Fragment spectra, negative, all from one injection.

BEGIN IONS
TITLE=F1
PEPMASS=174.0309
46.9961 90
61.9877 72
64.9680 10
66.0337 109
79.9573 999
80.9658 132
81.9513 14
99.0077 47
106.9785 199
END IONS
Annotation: Reads as inorganic or metal-containing ion. Estimated probability 0.80. RT 38 s.

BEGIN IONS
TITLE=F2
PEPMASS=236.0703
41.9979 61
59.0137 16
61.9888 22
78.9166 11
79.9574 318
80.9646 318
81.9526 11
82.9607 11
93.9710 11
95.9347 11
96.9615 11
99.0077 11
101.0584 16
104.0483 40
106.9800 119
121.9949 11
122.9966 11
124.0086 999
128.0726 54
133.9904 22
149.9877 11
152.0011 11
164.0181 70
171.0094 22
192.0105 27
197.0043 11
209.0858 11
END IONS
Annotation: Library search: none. Tentative formulas, best first: C7H14N3O4S- (73% of fragment height). If right, neutral C7H15N3O4S, [M-H]-. If C7H14N3O4S-: peaks explained: 128.0726 C6H10NO2-, 124.0086 C2H6NO3S-, 80.9646 HO3S-, 41.9979 CNO-. RT 38 s.

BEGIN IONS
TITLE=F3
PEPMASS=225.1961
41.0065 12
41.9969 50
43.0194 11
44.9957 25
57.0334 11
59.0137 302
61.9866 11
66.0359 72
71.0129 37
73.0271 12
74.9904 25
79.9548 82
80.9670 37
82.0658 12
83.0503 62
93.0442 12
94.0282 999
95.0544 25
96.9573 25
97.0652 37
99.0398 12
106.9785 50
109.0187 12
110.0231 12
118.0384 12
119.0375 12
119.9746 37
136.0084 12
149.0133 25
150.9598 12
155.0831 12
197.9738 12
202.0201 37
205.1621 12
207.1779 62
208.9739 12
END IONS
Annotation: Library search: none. No confident formula. By mass alone: 66.0359 C4H4N-. RT 44 s.

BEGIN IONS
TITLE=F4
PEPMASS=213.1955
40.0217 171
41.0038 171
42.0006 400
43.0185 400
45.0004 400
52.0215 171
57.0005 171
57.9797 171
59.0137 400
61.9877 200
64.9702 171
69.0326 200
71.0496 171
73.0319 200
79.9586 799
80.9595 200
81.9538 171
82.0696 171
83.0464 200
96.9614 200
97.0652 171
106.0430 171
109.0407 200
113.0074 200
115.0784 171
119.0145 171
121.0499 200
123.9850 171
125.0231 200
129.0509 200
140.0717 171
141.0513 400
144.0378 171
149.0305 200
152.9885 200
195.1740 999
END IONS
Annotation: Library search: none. No confident formula. By mass alone: 43.0185 C2H3O-. RT 45 s.

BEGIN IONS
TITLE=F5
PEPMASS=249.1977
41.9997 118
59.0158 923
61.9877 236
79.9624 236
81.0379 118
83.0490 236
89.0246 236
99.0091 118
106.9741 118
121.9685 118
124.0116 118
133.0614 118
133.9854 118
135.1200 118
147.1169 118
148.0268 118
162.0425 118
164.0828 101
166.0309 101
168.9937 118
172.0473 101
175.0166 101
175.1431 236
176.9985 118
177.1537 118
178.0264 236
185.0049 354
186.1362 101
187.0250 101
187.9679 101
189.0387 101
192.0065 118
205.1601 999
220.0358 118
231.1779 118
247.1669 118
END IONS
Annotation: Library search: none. No confident formula. By mass alone: 135.1200 C10H15-. RT 45 s.

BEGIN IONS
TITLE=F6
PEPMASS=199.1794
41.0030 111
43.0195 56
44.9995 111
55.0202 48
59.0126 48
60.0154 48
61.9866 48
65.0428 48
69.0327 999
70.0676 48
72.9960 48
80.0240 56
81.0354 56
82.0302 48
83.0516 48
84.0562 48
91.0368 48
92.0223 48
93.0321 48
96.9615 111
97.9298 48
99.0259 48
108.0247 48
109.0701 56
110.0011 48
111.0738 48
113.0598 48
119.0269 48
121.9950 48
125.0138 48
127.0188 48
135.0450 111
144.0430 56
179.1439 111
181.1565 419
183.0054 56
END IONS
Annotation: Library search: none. No confident formula. By mass alone: 41.0030 C2HO-. RT 46 s.

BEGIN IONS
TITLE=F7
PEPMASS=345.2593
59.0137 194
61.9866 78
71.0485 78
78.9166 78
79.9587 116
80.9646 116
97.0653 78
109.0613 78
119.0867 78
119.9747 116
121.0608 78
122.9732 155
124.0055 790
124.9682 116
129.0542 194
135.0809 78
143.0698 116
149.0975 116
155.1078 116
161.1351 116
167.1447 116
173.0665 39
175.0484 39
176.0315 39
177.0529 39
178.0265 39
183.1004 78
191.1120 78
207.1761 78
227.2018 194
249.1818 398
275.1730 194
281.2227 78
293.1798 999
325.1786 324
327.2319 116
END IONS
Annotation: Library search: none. No confident formula. By mass alone: 161.1351 C12H17-, 59.0137 C2H3O2-. RT 47 s.

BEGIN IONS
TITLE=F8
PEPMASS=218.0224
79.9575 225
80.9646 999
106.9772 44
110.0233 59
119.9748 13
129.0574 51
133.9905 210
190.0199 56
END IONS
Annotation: Likely formula C6H9N3O4S ([M-H]-, ion C6H8N3O4S-). Estimated probability 0.75. RT 50 s.
Annotated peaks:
80.9646: HO3S-

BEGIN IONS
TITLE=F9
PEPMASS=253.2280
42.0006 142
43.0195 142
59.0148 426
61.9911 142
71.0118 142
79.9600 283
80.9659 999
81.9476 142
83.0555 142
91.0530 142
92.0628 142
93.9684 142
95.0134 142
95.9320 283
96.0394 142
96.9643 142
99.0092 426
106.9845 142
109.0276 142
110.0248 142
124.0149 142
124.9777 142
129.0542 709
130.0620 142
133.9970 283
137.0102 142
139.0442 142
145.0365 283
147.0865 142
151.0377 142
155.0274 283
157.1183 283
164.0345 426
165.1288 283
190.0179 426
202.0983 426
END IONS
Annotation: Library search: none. No confident formula. By mass alone: 43.0195 C2H3O-. RT 50 s.

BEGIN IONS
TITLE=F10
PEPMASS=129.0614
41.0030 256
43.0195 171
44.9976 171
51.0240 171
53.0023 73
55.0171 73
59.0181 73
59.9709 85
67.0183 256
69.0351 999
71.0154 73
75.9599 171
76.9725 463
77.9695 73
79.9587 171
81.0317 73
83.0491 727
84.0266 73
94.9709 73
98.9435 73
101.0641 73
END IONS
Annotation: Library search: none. No confident formula. RT 51 s.

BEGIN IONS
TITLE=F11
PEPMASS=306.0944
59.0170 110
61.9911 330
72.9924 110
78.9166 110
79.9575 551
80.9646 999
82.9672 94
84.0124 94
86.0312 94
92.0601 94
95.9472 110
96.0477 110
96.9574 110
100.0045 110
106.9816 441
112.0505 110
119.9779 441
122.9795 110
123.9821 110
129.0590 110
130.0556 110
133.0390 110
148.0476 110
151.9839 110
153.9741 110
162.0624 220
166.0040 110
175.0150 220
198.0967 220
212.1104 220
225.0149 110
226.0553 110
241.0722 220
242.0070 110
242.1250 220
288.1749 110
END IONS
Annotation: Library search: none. Tentative formulas, best first: C11H20N3O3S2- (66% of fragment height). By mass alone: 100.0045 C3H2NO3-, 96.0477 C5H6NO-, 72.9924 C2HO3-. RT 51 s.

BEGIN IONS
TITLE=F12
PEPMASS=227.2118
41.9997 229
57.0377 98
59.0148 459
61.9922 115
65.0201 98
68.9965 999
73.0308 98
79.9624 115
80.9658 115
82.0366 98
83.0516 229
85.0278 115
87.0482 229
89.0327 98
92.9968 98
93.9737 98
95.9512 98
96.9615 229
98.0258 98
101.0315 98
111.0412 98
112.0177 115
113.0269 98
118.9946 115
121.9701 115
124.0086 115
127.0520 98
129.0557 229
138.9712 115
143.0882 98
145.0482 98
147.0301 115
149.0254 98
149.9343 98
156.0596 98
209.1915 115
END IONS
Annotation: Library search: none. No confident formula. RT 51 s.

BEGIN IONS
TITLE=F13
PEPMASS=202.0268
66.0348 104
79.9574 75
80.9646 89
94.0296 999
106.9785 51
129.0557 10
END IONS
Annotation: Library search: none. Tentative formulas, best first: C8H9ClNO3- (88% of fragment height). RT 52 s.

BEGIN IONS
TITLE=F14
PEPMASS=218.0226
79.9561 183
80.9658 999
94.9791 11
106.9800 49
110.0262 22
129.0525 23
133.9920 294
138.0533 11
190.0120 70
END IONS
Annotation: Likely formula C6H9N3O4S ([M-H]-, ion C6H8N3O4S-). Estimated probability 0.75. RT 52 s.
Annotated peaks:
80.9658: HO3S-
133.9920: C3H4NO3S- loss of C3H4N2O

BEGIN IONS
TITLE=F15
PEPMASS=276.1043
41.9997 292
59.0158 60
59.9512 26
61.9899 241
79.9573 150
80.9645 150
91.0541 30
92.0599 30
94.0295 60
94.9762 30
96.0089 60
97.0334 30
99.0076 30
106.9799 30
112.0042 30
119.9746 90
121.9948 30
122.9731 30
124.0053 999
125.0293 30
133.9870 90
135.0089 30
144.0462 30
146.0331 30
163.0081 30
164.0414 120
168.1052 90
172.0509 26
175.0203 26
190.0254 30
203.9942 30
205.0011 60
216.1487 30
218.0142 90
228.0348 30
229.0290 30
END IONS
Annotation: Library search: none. Tentative formulas, best first: C15H15FNO3- (54% of fragment height). By mass alone: 59.0158 C2H3O2-. The spectrum may be mixed. RT 53 s.

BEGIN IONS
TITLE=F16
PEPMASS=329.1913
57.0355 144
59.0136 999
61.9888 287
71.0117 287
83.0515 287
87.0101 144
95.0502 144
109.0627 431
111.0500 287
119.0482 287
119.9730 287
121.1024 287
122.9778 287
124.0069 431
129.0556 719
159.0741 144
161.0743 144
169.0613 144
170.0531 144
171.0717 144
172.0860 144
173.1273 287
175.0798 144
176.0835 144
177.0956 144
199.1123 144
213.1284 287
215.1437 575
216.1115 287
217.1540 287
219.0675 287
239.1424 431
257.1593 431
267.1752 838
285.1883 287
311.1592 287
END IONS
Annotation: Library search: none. No confident formula. By mass alone: 87.0101 C3H3O3-, 59.0136 C2H3O2-, 57.0355 C3H5O-. RT 53 s.

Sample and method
Organism or sample type: Haliotis discus hannai
MS platform: ABI Sciex 5600 TripleTOF
Sample metadata: treatment: 31 °C acute heat for 3 hours; material: hepatopancreas; acclimation: 30 °C for 62 days; method: negative ion mode, HILIC; heat exposure: group H exposure to 31°C for 3hours; chromatography: HILIC; Acquity UPLC BEH Amide (100 x 2.1mm, 1.7µm)
Study: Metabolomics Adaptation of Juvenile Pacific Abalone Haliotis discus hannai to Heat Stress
